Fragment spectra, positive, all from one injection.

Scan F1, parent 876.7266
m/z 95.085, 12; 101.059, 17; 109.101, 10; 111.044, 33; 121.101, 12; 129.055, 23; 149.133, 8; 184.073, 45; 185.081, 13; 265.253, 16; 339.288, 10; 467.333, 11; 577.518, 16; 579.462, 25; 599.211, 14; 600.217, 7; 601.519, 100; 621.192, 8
Low-mass fragments fit 129.055 C6H9O3+, 121.101 C9H13+, 111.044 C6H7O2+, 109.101 C8H13+, 101.059 C5H9O2+, 95.085 C7H11+. Retention 25.4 min.

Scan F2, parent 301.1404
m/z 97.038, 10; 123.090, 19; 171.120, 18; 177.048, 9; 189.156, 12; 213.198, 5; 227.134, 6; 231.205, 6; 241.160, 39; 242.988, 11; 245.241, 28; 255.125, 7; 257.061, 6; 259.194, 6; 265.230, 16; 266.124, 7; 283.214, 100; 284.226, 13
Composition C16H22NaO4+; not identified further. Another ion of the same compound would help confirm this. Some main peaks are unassigned, so the spectrum may be mixed. Retention 25.4 min.

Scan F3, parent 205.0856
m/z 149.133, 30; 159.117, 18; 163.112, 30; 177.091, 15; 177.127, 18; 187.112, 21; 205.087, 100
Neutral losses: CO to 177.091. Ion formula probably C12H13O3+. A better scan would help confirm this. Retention 25.4 min.

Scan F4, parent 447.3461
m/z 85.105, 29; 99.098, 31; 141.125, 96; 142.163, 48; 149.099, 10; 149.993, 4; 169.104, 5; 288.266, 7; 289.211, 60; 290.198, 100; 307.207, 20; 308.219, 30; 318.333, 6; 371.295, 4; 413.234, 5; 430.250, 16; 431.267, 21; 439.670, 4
Ion formula probably C28H47O4+. A better scan would help confirm this. Some main peaks are unassigned, so the spectrum may be mixed. Retention 25.5 min.

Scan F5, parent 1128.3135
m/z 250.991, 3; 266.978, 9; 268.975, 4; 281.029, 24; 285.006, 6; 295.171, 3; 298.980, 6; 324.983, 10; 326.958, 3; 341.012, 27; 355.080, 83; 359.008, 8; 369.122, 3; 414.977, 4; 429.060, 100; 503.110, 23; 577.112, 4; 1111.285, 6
Reads as siloxane background ion. A better scan would help confirm this. Retention 25.6 min.

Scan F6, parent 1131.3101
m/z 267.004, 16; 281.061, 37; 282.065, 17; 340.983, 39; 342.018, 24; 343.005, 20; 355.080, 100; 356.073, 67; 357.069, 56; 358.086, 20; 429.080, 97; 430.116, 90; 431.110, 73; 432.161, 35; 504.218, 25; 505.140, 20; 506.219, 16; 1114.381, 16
Reads as siloxane background ion. A better scan would help confirm this. Retention 25.6 min.

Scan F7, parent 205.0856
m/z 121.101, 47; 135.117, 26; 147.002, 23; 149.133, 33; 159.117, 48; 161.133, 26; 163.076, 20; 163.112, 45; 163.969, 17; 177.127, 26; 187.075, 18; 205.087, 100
Neutral losses: H2O to 187.075, C2H2O to 163.076. Ion formula probably C12H13O3+. A better scan would help confirm this. Retention 25.7 min.

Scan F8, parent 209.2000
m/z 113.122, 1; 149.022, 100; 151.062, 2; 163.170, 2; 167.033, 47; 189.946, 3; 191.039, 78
Ion formula probably C13H25N2+. A better scan would help confirm this. Some main peaks are unassigned, so the spectrum may be mixed. Retention 25.7 min.

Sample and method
Source: Homo sapiens
MS platform: LTQ Orbitrap Velos
Study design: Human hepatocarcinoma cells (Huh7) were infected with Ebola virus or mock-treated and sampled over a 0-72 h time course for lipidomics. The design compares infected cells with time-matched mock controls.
Preparation in this study: Lipids extracted from cell monolayers by chloroform/methanol (MPLEx); lipid phase analysed by LC-MS/MS on an LTQ Orbitrap Velos, positive mode.
Material: hepatocarcinoma cell line cells
Method: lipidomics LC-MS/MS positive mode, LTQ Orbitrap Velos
Extract: chloroform/methanol lipid phase (MPLEx)
Time: 0 h
Treatment: Ebola virus infection
Project: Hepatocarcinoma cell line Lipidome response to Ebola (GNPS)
